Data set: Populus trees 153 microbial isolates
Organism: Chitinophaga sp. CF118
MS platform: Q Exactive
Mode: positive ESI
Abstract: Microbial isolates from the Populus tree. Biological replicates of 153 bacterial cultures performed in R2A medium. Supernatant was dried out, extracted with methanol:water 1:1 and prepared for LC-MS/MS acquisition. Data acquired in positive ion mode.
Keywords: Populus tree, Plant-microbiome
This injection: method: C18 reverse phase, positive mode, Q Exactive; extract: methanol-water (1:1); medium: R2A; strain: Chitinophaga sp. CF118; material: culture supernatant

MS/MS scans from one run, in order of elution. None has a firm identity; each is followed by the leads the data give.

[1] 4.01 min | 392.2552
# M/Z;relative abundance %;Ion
101.060;3;
109.065;3;
111.081;4;C7H11O+
113.060;4;C6H9O2+
115.075;4;
120.081;77;
121.026;2;
123.081;4;C8H11O+
132.102;4;C6H14NO2+
144.066;4;
149.024;4;
169.086;3;
212.128;2;
233.165;100;C14H21N2O+
234.169;6;
236.090;9;
237.121;5;
245.186;11;C12H25N2O3+
250.105;2;
261.160;16;C15H21N2O2+
349.174;19;
Annotation: Tentatively Phe-Leu-Leu, CC(C)CC(NC(=O)C(CC(C)C)NC(=O)C(N)Cc1ccccc1)C(=O)O or a related isomer (C21H33N3O4, [M+H]+). Class: Polypeptides.
Structure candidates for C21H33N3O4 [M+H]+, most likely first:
34% Phe-Leu-Leu, CC(C)CC(NC(=O)C(CC(C)C)NC(=O)C(N)Cc1ccccc1)C(=O)O
14% Phe-Leu-Ile, CCC(C)C(NC(=O)C(CC(C)C)NC(=O)C(N)Cc1ccccc1)C(=O)O
8% Phe-Ile-Leu, CCC(C)C(NC(=O)C(N)Cc1ccccc1)C(=O)NC(CC(C)C)C(=O)O
5% Phe-Ile-Ile, CCC(C)C(NC(=O)C(NC(=O)C(N)Cc1ccccc1)C(C)CC)C(=O)O
39% something else

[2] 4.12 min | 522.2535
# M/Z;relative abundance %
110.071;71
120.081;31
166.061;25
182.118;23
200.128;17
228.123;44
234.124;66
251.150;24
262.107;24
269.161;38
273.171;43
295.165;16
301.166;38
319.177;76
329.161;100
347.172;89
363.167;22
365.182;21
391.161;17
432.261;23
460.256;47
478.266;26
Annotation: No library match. No confident formula. By mass alone: 110.071 C5H8N3+. Possible markers: 110.071 (histidine immonium).

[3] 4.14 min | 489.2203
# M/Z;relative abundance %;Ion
102.055;4;C4H8NO2+
120.081;3;
132.102;2;C6H14NO2+
182.118;4;C10H16NO2+
197.129;4;C10H17N2O2+
200.128;12;C10H18NO3+
201.132;2;
212.092;2;C10H14NO4+
228.123;16;C11H18NO4+
229.127;4;
243.134;13;C11H19N2O4+
244.137;2;
245.129;2;C14H17N2O2+
296.147;2;C13H23NNaO5+
324.142;3;C14H23NNaO6+
342.153;13;C14H25NNaO7+
348.190;2;
358.127;3;C17H21NNaO6+
376.137;34;C17H23NNaO7+
377.140;2;
446.227;6;
489.221;100;C23H34N2NaO8+ precursor
Annotation: Likely formula C23H34N2O8 ([M+Na]+, ion C23H34N2NaO8+). This ion alone may not settle the call.

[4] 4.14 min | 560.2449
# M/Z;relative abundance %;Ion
120.081;2;
226.108;40;C11H16NO4+
227.111;3;
228.124;4;
229.155;3;
272.113;100;C12H18NO6+
273.116;5;
286.108;3;
304.118;7;C16H18NO5+
332.113;7;
447.272;5;
Annotation: Ion formula probably C24H38N3O12+. This ion alone may not settle the call.

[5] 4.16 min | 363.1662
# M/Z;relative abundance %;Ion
123.080;2;
176.082;17;C9H10N3O+
204.077;2;
232.072;100;C11H10N3O3+
233.075;6;
317.161;5;C16H21N4O3+ (loss of CH2O2)
345.156;5;C17H21N4O4+ (loss of H2O)
363.166;36;C17H23N4O5+ precursor
Annotation: Ion formula probably C17H23N4O5+.

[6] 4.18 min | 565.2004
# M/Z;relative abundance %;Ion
108.078;16;C5H11NNa+
116.071;3;
120.042;9;C5H7NNaO+
120.081;5;
121.026;55;C5H6NaO2+
123.080;4;C8H11O+
136.037;5;C5H7NNaO2+
162.052;3;
189.076;5;C8H13O5+
206.115;32;C10H17NNaO2+
212.092;5;C10H14NO4+
222.110;9;C10H17NNaO3+
229.155;5;C11H21N2O3+
250.105;52;C11H17NNaO4+
251.109;3;
286.130;5;
294.095;100;C12H17NNaO6+
295.098;9;
335.121;3;
373.176;4;C20H25N2O5+
415.187;3;
472.245;3;
Annotation: Ion formula probably C24H34N2NaO12+.

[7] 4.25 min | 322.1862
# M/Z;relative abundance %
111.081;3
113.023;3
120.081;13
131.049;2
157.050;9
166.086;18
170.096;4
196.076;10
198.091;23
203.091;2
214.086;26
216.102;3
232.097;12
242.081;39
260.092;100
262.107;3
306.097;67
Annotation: Ion formula C14H28NO7+; adduct and structure open. A better scan would help confirm this. Some main peaks are unassigned, so the spectrum may be mixed.

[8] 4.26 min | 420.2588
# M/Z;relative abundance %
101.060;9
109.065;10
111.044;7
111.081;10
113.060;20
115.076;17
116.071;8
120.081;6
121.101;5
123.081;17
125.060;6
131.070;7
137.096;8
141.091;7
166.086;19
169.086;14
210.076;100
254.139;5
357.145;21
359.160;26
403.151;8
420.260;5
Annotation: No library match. No confident formula. By mass alone: 141.091 C8H13O2+, 137.096 C9H13O+, 131.070 C6H11O3+, 125.060 C7H9O2+, 123.081 C8H11O+, 116.071 C5H10NO2+, 115.076 C6H11O2+, 113.060 C6H9O2+, 111.081 C7H11O+, 111.044 C6H7O2+, 109.065 C7H9O+, 101.060 C5H9O2+.

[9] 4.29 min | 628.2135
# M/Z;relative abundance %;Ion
120.081;2;
166.086;3;
198.091;5;C13H12NO+
214.086;3;
242.081;13;C14H12NO3+
260.092;30;C14H14NO4+
306.097;100;C15H16NO6+
307.101;8;
Annotation: Ion formula probably C30H34N3O12+. This ion alone may not settle the call.

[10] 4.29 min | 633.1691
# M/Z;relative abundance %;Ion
120.042;8;C5H7NNaO+
120.081;75;
121.026;37;C5H6NaO2+
123.081;11;C8H11O+
136.076;10;C8H10NO+
142.063;25;C8H9NNa+
164.071;12;C9H10NO2+
188.070;18;C11H10NO2+
228.102;9;C14H14NO2+
229.155;10;C11H21N2O3+
240.100;67;C13H15NNaO2+
256.095;11;C13H15NNaO3+
272.092;15;C15H14NO4+
276.087;20;C14H14NO5+
279.134;8;C14H19N2O4+
280.137;11;
284.090;66;C14H15NNaO4+
310.155;8;
328.079;100;C15H15NNaO6+
329.083;11;
345.108;16;C17H17N2O6+
423.156;15;
Annotation: Ion formula probably C30H30N2NaO12+. Class: Carboxylic acids and derivatives.

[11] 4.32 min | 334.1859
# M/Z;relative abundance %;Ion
101.060;59;C5H9O2+
109.065;42;C7H9O+
109.101;11;C8H13+
111.044;22;C6H7O2+
111.081;36;C7H11O+
113.060;100;C6H9O2+
115.075;50;C6H11O2+
121.065;10;C8H9O+
123.080;38;C8H11O+
125.060;14;C7H9O2+
127.075;10;C7H11O2+
131.070;21;C6H11O3+
137.096;19;C9H13O+
139.076;13;C8H11O2+
141.091;17;C8H13O2+
149.060;31;C9H9O2+
153.091;9;C9H13O2+
165.091;9;C10H13O2+
169.086;46;C9H13O3+
171.102;18;C9H15O3+
179.107;12;C11H15O2+
293.136;10;
Annotation: Likely formula C15H24O7 ([M+NH4]+, ion C15H28NO7+).

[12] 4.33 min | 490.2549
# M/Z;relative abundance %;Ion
114.055;2;
120.081;4;
138.091;5;C8H12NO+
166.086;5;C9H12NO2+
182.118;7;C10H16NO2+
184.097;4;C9H14NO3+
194.082;2;
212.092;15;C10H14NO4+
216.102;5;C13H14NO2+
228.123;12;C11H18NO4+
229.155;18;C11H21N2O3+
234.113;2;
262.108;9;C14H16NO4+
263.139;15;C14H19N2O3+
325.176;47;C16H25N2O5+
326.180;5;
359.161;100;C19H23N2O5+
360.164;13;
Annotation: Likely formula C25H35N3O7 ([M+H]+, ion C25H36N3O7+).

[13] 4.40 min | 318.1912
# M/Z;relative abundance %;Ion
101.060;89;C5H9O2+
109.065;43;C7H9O+
109.101;39;C8H13+
111.044;21;C6H7O2+
111.081;30;C7H11O+
113.060;57;C6H9O2+
115.075;93;C6H11O2+
121.101;25;C9H13+
123.081;100;C8H11O+
125.096;19;C8H13O+
127.076;20;C7H11O2+
137.096;55;C9H13O+
141.091;22;C8H13O2+
155.107;43;C9H15O2+
157.086;92;C8H13O3+
165.091;24;C10H13O2+
169.086;56;C9H13O3+
179.107;28;
183.102;32;C10H15O3+
225.112;18;C12H17O4+ (loss of C3H11NO2)
277.104;27;
277.141;18;
Annotation: Likely formula C15H24O6 ([M+NH4]+, ion C15H28NO6+).

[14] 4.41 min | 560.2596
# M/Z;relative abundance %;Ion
120.081;5;
123.080;3;
212.092;3;
214.107;3;
228.123;4;C11H18NO4+
229.155;100;C11H21N2O3+
230.159;6;
252.123;10;C13H18NO4+
263.139;5;C14H19N2O3+
270.134;17;C13H20NO5+
286.108;12;C16H16NO4+
298.129;16;C14H20NO6+
304.118;17;C16H18NO5+
321.180;3;
332.113;68;C17H18NO6+
333.117;7;
349.176;3;
355.165;3;
383.160;5;C21H23N2O5+
429.165;4;
430.199;3;
514.255;3;
Annotation: Likely formula C28H37N3O9 ([M+H]+, ion C28H38N3O9+). Class: Carboxylic acids and derivatives.

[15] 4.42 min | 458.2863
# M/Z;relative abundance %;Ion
114.055;5;C5H8NO2+
123.042;2;
123.081;2;
132.102;3;
168.102;5;C9H14NO2+
182.118;19;C10H16NO2+
200.128;22;C10H18NO3+
210.113;2;
212.092;7;C10H14NO4+
213.095;7;
214.107;19;C10H16NO4+
214.144;3;
228.123;100;C11H18NO4+
229.127;8;
229.155;3;
231.123;2;
231.170;19;C11H23N2O3+
325.176;4;
326.179;9;
327.192;20;C16H27N2O5+
341.208;6;C17H29N2O5+
Annotation: Likely formula C22H39N3O7 ([M+H]+, ion C22H40N3O7+). Class: Carboxylic acids and derivatives.

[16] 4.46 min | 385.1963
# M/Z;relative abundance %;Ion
132.102;28;C6H14NO2+
154.050;4;
158.045;5;C6H8NO4+
164.107;12;C10H14NO+
180.102;9;C10H14NO2+
180.138;5;C11H18NO+
182.118;22;C10H16NO2+
208.097;13;C11H14NO3+
208.133;3;
210.113;7;C11H16NO3+
226.108;100;C11H16NO4+
226.144;12;C12H20NO3+
227.111;5;
249.196;6;C15H25N2O+
254.139;23;C13H20NO4+
293.186;3;
295.202;4;C16H27N2O3+ (loss of C2H2O4)
321.181;4;
339.192;19;C17H27N2O5+ (loss of CH2O2)
341.207;2;
367.223;43;
368.226;4;
Annotation: Likely formula C18H28N2O7 ([M+H]+, ion C18H29N2O7+). Class: Carboxylic acids and derivatives.

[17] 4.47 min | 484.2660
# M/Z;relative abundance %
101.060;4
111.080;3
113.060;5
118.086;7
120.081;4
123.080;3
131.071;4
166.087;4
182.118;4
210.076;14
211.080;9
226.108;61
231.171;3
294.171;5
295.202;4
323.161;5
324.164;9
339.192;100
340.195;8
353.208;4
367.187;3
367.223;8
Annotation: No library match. Ranked ion formulas (unconfirmed): C23H38N3O8+, score 0.28. By mass alone: 118.086 C5H12NO2+.

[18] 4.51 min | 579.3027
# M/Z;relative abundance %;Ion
101.060;5;C5H9O2+
111.081;4;
115.075;4;C6H11O2+
123.081;9;C8H11O+
139.075;4;C8H11O2+
182.118;5;C10H16NO2+
210.076;4;C10H12NO4+
210.112;6;C11H16NO3+
213.123;8;C10H17N2O3+
226.108;54;C11H16NO4+
229.155;36;C11H21N2O3+
262.107;4;C14H16NO4+
295.165;11;C15H23N2O4+
323.160;100;C16H23N2O5+
324.163;9;
326.208;18;C16H28N3O4+
331.129;6;C17H19N2O5+
332.113;5;C17H18NO6+
349.140;3;
351.155;61;C17H23N2O6+
352.158;5;
547.324;3;
Annotation: Likely formula C28H42N4O9 ([M+H]+, ion C28H43N4O9+).

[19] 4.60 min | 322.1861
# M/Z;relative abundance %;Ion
101.060;20;C5H9O2+
109.065;7;C7H9O+
111.081;100;C7H11O+
113.060;50;C6H9O2+
115.075;11;C6H11O2+
120.081;20;
121.101;7;C9H13+
123.081;26;C8H11O+
125.096;8;C8H13O+
127.076;10;C7H11O2+
137.096;10;C9H13O+
166.086;16;C9H12NO2+
179.107;7;C11H15O2+
186.112;17;C9H16NO3+
206.081;7;C11H12NO3+
209.078;10;
242.081;8;
258.149;51;
260.092;23;
281.100;9;
281.136;11;
306.097;13;
Annotation: Ion formula probably C14H28NO7+. A better scan would help confirm this.

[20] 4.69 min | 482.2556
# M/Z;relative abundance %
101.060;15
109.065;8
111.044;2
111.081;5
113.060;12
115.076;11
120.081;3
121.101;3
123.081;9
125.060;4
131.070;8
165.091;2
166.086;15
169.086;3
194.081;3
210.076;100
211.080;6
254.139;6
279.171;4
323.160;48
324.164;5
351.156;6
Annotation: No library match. No confident formula. By mass alone: 131.070 C6H11O3+, 123.081 C8H11O+, 115.076 C6H11O2+, 113.060 C6H9O2+, 111.081 C7H11O+, 109.065 C7H9O+, 101.060 C5H9O2+.

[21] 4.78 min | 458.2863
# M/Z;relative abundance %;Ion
113.060;2;
114.055;7;C5H8NO2+
123.042;4;
123.080;4;
132.102;3;
137.058;2;
168.102;11;C9H14NO2+
181.084;2;
182.118;19;C10H16NO2+
186.112;3;
188.071;2;
200.128;9;C10H18NO3+
214.107;39;C10H16NO4+
214.144;2;
228.123;100;C11H18NO4+
229.127;5;
231.170;5;C11H23N2O3+
245.186;4;
325.176;2;
326.180;5;
327.192;21;C16H27N2O5+
341.207;5;C17H29N2O5+
Annotation: Likely formula C22H39N3O7 ([M+H]+, ion C22H40N3O7+). Class: Carboxylic acids and derivatives.

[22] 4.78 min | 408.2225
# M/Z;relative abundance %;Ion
101.060;84;C5H9O2+
109.065;59;C7H9O+
109.101;23;C8H13+
111.044;30;C6H7O2+
111.081;47;C7H11O+
113.060;100;C6H9O2+
115.075;80;C6H11O2+
121.101;20;C9H13+
123.080;60;C8H11O+
125.060;25;C7H9O2+
127.075;14;C7H11O2+
131.070;48;C6H11O3+
137.096;22;C9H13O+
141.091;11;C8H13O2+
145.050;17;C6H9O4+
155.107;15;C9H15O2+
157.086;12;C8H13O3+
169.086;36;C9H13O3+
171.102;23;C9H15O3+
250.105;13;
363.189;22;
364.193;15;
Annotation: Ion formula probably C18H34NO9+.
